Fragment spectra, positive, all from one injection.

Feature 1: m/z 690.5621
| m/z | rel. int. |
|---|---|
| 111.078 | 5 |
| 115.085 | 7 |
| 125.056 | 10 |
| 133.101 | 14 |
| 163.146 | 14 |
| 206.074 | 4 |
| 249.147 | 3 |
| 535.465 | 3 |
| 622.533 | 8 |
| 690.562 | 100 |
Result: Small ions: 115.085 C5H11N2O+. RT = 19.9 min

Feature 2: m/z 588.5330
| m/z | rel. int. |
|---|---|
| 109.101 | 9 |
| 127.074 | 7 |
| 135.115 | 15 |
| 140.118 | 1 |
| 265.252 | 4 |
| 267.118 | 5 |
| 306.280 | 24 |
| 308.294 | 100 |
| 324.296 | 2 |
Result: Ranked ion formulas (unconfirmed): C38H70NO3+ (95% of fragment height). The first would be C38H69NO3 as [M+H]+. If C38H70NO3+: main product ions: 308.294 C20H38NO+, 306.280 C20H36NO+, 265.252 C18H33O+, 135.115 C10H15+, 127.074 C7H11O2+, 109.101 C8H13+. RT = 20.2 min

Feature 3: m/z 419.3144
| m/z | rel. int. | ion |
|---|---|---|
| 105.071 | 12 |  |
| 108.042 | 17 |  |
| 120.078 | 20 |  |
| 142.077 | 11 |  |
| 143.085 | 7 | C11H11+ |
| 149.024 | 100 | C8H5O3+ |
| 277.178 | 10 | C17H25O3+ |
| 319.191 | 5 | C19H27O4+ |
Result: Tentative composition C26H43O4+. Confidence 0.59. RT = 20.0 min

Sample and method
Organism: Oldenlandia diffusa
Mass spectrometer: 6545 Q-TOF LC/MS
Preparation in this study: 50% ethanol extract; LC-Q-TOF (Agilent 6545), positive ion mode, data-dependent acquisition.
Material: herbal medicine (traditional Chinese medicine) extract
Extract: 50% ethanol
Title: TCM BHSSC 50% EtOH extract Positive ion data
